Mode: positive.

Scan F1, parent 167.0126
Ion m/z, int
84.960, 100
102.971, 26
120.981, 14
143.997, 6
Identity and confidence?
Reads as inorganic or metal-containing ion. It comes off at 149 s.

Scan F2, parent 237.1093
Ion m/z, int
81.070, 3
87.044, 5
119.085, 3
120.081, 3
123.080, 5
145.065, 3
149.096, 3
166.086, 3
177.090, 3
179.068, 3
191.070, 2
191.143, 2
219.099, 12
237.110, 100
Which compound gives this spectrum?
Precursor loses H2O to 219.099, C2H4O2 to 177.090. Small ions: 120.081 C8H10N+, 87.044 C4H7O2+, 81.070 C6H9+. Commonly read as 120.081 (phenylalanine immonium), though other structures fit. Formula candidates: C11H18NaO4+ (69% of fragment height). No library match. It comes off at 154 s.

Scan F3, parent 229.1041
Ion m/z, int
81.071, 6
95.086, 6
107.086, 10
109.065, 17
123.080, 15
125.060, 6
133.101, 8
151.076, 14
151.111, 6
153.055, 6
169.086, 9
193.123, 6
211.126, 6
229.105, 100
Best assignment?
No confident formula. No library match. It comes off at 155 s.

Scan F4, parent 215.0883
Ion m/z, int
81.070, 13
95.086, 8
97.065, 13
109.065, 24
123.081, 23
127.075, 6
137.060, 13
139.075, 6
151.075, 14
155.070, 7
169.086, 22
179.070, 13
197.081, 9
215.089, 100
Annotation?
Tentative composition C8H16NaO5+. The call may need more than this one scan. It comes off at 161 s.
Annotated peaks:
- 81.070 C6H9+
- 95.086 C7H11+
- 97.065 C6H9O+
- 109.065 C7H9O+
- 127.075 C7H11O2+
- 137.060 C8H9O2+
- 139.075 C8H11O2+
- 155.070 C8H11O3+
- 215.089 C8H16NaO5+ (precursor)

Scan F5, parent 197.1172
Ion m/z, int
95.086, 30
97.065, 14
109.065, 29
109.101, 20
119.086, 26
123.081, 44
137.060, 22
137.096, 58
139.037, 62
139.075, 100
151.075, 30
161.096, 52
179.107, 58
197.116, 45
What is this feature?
Likely formula C11H16O3 ([M+H]+, ion C11H17O3+). It comes off at 168 s.
Candidates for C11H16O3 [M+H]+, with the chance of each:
- Loliolide, CC1(C)CC(O)CC2(C)OC(=O)C=C12 0.14
- other 0.86
Annotated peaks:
- 95.086 C7H11+
- 97.065 C6H9O+
- 109.065 C7H9O+
- 109.101 C8H13+
- 119.086 C9H11+
- 137.060 C8H9O2+
- 139.075 C8H11O2+
- 151.075 C9H11O2+
- 161.096 C11H13O+
- 179.107 C11H15O2+
- 197.116 C11H17O3+ (precursor)

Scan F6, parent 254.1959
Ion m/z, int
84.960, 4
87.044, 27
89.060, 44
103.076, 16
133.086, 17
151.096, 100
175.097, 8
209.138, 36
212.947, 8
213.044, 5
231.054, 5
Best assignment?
Tentative composition C11H28NO5+. It comes off at 169 s.
Annotated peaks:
- 87.044 C4H7O2+
- 89.060 C4H9O2+
- 103.076 C5H11O2+
- 151.096 C6H15O4+
- 209.138 C9H21O5+

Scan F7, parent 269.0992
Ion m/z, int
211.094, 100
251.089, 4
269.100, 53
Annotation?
Tentative composition C11H18NaO6+. The call may need more than this one scan. It comes off at 183 s.
Annotated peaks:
- 211.094 C9H16NaO4+
- 251.089 C11H16NaO5+
- 269.100 C11H18NaO6+ (precursor)

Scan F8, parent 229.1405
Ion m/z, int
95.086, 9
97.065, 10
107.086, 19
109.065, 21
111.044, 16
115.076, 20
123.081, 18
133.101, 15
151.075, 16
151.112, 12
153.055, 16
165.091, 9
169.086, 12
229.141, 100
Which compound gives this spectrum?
The ion at 115.076 would be the monomer if this is a proton-bound dimer. No confident formula. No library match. It comes off at 183 s.

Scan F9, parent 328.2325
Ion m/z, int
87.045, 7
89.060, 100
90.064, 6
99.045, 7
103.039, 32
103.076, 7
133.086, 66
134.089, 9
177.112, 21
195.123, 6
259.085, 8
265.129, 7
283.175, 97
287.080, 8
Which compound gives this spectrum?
Likely formula C14H30O7 ([M+NH4]+, ion C14H34NO7+). It comes off at 186 s.
Candidates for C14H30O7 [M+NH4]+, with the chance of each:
- CCOCCOCCOCCOCCOCCOCCO 0.38
- CCC(O)COCCOCCOCCOCCOCCO 0.04
- other 0.58
Annotated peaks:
- 87.045 C4H7O2+
- 89.060 C4H9O2+
- 99.045 C5H7O2+
- 103.039 C4H7O3+
- 103.076 C5H11O2+
- 177.112 C8H17O4+
- 195.123 C8H19O5+
- 283.175 C12H27O7+

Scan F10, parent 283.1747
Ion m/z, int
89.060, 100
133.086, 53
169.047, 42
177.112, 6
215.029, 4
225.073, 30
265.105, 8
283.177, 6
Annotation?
Tentatively Hexaethylene glycol, OCCOCCOCCOCCOCCOCCO (C12H26O7, [M+H]+). It comes off at 188 s.
Candidates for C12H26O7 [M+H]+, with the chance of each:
- Hexaethylene glycol, OCCOCCOCCOCCOCCOCCO 0.62
- other 0.38
Annotated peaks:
- 89.060 C4H9O2+
- 177.112 C8H17O4+
- 283.177 C12H27O7+ (precursor)

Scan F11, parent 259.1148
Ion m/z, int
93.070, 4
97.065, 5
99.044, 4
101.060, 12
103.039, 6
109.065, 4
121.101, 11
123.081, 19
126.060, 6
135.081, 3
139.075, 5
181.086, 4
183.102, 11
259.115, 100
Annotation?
Small ions: 109.065 C7H9O+, 103.039 C4H7O3+, 101.060 C5H9O2+, 97.065 C6H9O+, 93.070 C7H9+. No confident formula. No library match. It comes off at 193 s.

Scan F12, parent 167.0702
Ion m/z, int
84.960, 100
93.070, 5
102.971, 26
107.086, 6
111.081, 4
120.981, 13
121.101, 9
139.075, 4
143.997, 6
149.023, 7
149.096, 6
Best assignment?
Likely formula C9H10O3 ([M+H]+, ion C9H11O3+). Much of the strong signal is not assigned to this ion. It comes off at 194 s.

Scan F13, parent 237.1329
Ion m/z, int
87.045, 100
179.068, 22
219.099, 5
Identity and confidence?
Small ions: 87.045 C4H7O2+. Formula candidates: C10H21O6+ (42% of fragment height). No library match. It comes off at 196 s.

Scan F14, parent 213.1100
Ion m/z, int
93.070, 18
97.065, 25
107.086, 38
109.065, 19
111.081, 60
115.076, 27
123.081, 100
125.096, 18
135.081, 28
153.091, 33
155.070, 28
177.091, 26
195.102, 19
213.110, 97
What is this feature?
Tentative composition C9H18NaO4+. This ion alone may not settle the call. It comes off at 197 s.
Annotated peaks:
- 93.070 C7H9+
- 97.065 C6H9O+
- 107.086 C8H11+
- 109.065 C7H9O+
- 111.081 C7H11O+
- 115.076 C6H11O2+
- 125.096 C8H13O+
- 153.091 C9H13O2+
- 213.110 C9H18NaO4+ (precursor)

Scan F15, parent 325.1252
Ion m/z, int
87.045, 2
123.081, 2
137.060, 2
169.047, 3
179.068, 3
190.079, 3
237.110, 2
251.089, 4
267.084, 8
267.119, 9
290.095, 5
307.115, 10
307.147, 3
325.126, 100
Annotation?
Likely formula C14H22O7 ([M+Na]+, ion C14H22NaO7+). It comes off at 199 s.
Annotated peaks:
- 87.045 C4H7O2+
- 137.060 C8H9O2+
- 169.047 C6H10NaO4+
- 179.068 C8H12NaO3+
- 237.110 C11H18NaO4+
- 251.089 C11H16NaO5+
- 267.084 C11H16NaO6+
- 307.115 C14H20NaO6+
- 325.126 C14H22NaO7+ (precursor)

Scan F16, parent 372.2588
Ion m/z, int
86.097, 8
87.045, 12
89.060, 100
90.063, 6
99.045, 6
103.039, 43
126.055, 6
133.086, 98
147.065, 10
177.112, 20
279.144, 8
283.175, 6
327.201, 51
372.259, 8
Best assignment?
Likely formula C16H34O8 ([M+NH4]+, ion C16H38NO8+). It comes off at 204 s.
Candidates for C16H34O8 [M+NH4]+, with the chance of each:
- CCOCCOCCOCCOCCOCCOCCOCCO 0.13
- other 0.87
Annotated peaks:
- 87.045 C4H7O2+
- 89.060 C4H9O2+
- 99.045 C5H7O2+
- 103.039 C4H7O3+
- 147.065 C6H11O4+
- 177.112 C8H17O4+
- 327.201 C14H31O8+
- 372.259 C16H38NO8+ (precursor)

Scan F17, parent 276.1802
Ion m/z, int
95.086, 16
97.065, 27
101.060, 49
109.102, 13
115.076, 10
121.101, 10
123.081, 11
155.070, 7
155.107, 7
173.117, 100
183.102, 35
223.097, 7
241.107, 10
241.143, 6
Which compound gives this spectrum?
Likely formula C13H22O5 ([M+NH4]+, ion C13H26NO5+). It comes off at 204 s.
Annotated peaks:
- 95.086 C7H11+
- 97.065 C6H9O+
- 101.060 C5H9O2+
- 109.102 C8H13+
- 115.076 C6H11O2+
- 155.107 C9H15O2+
- 173.117 C9H17O3+
- 183.102 C10H15O3+
- 241.143 C13H21O4+

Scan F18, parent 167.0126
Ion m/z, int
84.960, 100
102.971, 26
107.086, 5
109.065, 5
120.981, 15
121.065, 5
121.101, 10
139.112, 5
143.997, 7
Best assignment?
Reads as inorganic or metal-containing ion. It comes off at 204 s.

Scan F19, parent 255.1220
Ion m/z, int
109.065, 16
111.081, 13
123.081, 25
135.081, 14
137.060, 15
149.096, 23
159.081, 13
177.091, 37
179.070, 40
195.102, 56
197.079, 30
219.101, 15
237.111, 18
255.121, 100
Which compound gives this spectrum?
Precursor loses 2 H2O to 219.101, C2H4O2 to 195.102, C6H10O4 to 109.065. Formula candidates: C13H19O5+ (80% of fragment height). If right, neutral C13H18O5, [M+H]+. If C13H19O5+: peaks explained: 195.102 C11H15O3+, 179.070 C10H11O3+, 177.091 C11H13O2+, 159.081 C11H11O+, 149.096 C10H13O+, 137.060 C8H9O2+, 111.081 C7H11O+, 109.065 C7H9O+. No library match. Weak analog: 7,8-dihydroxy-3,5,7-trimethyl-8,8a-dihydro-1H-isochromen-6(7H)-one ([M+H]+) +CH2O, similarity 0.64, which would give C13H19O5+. It comes off at 212 s.

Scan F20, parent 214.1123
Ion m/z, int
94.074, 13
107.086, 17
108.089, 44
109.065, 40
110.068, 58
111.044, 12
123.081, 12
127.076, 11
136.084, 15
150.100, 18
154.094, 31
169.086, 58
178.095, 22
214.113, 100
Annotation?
Small ions: 107.086 C8H11+. No confident formula. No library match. It comes off at 216 s.

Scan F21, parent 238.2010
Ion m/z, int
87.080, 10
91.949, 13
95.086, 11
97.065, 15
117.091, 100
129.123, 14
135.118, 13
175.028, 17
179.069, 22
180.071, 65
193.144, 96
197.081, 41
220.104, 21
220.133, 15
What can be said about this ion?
Tentative composition C11H28NO4+. The call may need more than this one scan. It comes off at 218 s.
Annotated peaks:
- 87.080 C5H11O+
- 95.086 C7H11+
- 97.065 C6H9O+
- 117.091 C6H13O2+
- 135.118 C10H15+
- 193.144 C9H21O4+

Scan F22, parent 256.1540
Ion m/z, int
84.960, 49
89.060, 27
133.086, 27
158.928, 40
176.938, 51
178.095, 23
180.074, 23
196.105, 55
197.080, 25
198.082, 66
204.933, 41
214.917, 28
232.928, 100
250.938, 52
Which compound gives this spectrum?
Tentative composition C13H22NO4+. This ion alone may not settle the call. Much of the strong signal is not assigned to this ion. It comes off at 222 s.

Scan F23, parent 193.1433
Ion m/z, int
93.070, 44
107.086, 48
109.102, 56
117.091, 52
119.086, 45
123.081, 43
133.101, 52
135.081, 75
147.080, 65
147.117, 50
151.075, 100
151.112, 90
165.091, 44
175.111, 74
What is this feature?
Likely formula C9H20O4 ([M+H]+, ion C9H21O4+). It comes off at 222 s.

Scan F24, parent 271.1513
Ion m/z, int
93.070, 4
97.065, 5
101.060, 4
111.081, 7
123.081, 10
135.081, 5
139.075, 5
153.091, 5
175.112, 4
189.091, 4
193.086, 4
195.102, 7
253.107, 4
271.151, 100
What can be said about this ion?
Small ions: 101.060 C5H9O2+, 93.070 C7H9+. Formula candidates: C12H24NaO5+ (81% of fragment height). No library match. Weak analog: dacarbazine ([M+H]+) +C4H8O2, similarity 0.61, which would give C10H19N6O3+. It comes off at 224 s.

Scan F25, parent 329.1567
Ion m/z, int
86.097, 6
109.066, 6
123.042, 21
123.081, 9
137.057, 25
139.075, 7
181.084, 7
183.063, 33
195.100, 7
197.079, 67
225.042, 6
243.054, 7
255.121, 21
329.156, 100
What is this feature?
Likely formula C14H26O7 ([M+Na]+, ion C14H26NaO7+). It comes off at 229 s.
Annotated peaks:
- 109.066 C7H9O+
- 123.042 C5H8NaO2+
- 137.057 C6H10NaO2+
- 181.084 C8H14NaO3+
- 183.063 C7H12NaO4+
- 195.100 C9H16NaO3+
- 197.079 C8H14NaO4+
- 255.121 C11H20NaO5+
- 329.156 C14H26NaO7+ (precursor)

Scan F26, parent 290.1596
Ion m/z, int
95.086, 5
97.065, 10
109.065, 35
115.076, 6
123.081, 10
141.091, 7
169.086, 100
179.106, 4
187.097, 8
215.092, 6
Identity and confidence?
Likely formula C13H20O6 ([M+NH4]+, ion C13H24NO6+). It comes off at 233 s.
Annotated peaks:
- 95.086 C7H11+
- 97.065 C6H9O+
- 109.065 C7H9O+
- 115.076 C6H11O2+
- 141.091 C8H13O2+
- 169.086 C9H13O3+
- 179.106 C11H15O2+
- 187.097 C9H15O4+
- 215.092 C10H15O5+

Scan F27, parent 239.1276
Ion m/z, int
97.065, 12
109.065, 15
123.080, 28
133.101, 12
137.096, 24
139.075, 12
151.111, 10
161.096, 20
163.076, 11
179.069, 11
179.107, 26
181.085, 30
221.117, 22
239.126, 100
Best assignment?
Precursor loses H2O to 221.117, C2H4O2 to 179.107. Small ions: 109.065 C7H9O+, 97.065 C6H9O+. No confident formula. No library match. It comes off at 233 s.

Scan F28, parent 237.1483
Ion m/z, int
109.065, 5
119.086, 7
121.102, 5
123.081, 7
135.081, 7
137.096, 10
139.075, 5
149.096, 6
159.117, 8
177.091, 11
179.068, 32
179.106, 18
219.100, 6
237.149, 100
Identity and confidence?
Likely formula C14H20O3 ([M+H]+, ion C14H21O3+). It comes off at 245 s.
Annotated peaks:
- 109.065 C7H9O+
- 119.086 C9H11+
- 139.075 C8H11O2+
- 149.096 C10H13O+
- 159.117 C12H15+
- 177.091 C11H13O2+
- 179.106 C11H15O2+
- 237.149 C14H21O3+ (precursor)

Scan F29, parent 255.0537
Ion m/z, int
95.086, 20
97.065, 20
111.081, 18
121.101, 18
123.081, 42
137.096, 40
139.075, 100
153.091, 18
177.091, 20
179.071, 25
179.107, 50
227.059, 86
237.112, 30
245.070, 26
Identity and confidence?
Precursor loses CO to 227.059. Small ions: 111.081 C7H11O+, 97.065 C6H9O+, 95.086 C7H11+. No confident formula. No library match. It comes off at 247 s.

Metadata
Acquired on: Q Exactive
Method: IODA acquisition, positive mode
Run type: blank
Project: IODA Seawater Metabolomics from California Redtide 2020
